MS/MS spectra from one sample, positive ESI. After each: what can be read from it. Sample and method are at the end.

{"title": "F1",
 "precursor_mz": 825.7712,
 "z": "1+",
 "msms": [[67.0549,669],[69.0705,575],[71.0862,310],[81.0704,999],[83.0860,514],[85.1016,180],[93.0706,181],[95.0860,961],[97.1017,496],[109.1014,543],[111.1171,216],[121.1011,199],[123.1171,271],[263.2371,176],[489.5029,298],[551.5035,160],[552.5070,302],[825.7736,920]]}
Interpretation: By mass alone: 123.1171 C9H15+, 121.1011 C9H13+, 111.1171 C8H15+, 109.1014 C8H13+, 97.1017 C7H13+, 95.0860 C7H11+, 93.0706 C7H9+, 85.1016 C6H13+, 83.0860 C6H11+, 81.0704 C6H9+, 71.0862 C5H11+, 69.0705 C5H9+, 67.0549 C5H7+. Retention time: 1003 s.

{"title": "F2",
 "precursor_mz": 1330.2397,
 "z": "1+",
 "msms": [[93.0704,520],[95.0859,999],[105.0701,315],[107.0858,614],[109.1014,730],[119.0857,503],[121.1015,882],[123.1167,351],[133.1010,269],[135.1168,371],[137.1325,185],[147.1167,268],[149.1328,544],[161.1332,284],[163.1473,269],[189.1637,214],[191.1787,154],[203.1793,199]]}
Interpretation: By mass alone: 161.1332 C12H17+, 149.1328 C11H17+, 137.1325 C10H17+, 135.1168 C10H15+, 123.1167 C9H15+, 121.1015 C9H13+, 119.0857 C9H11+, 109.1014 C8H13+, 107.0858 C8H11+, 105.0701 C8H9+, 95.0859 C7H11+, 93.0704 C7H9+. Retention time: 1010 s.

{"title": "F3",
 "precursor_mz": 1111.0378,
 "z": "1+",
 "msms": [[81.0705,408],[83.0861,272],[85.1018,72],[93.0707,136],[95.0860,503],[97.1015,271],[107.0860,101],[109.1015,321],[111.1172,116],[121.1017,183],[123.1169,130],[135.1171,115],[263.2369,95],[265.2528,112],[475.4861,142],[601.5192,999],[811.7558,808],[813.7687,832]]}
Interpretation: The ion is C72H136NO6+. Retention time: 1012 s.
Annotated peaks: 811.7558 C54H99O4+ | 265.2528 C18H33O+ | 263.2369 C18H31O+ | 135.1171 C10H15+ | 123.1169 C9H15+ | 121.1017 C9H13+ | 111.1172 C8H15+ | 109.1015 C8H13+ | 107.0860 C8H11+ | 97.1015 C7H13+ | 95.0860 C7H11+ | 93.0707 C7H9+ | 85.1018 C6H13+ | 83.0861 C6H11+ | 81.0705 C6H9+

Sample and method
Species: Mus musculus
Instrument: Thermo Q Exactive HF-X Orbitrap
Study design: Mice carrying the p53 K316P mutation, which shifts p53 toward the cytoplasm, show higher liver lipid levels. Liver lipidomics compared four wild type and four K316P mutant mice to probe the mechanism.
Material: liver
Strain: C57BL/6J
Extract: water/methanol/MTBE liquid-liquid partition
Genotype: p53 K316P mutant
Method: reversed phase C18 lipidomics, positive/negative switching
Project: p53 K316P mutation results in increased liver triglyceride levels and increased rates of de novo lipogenesis.
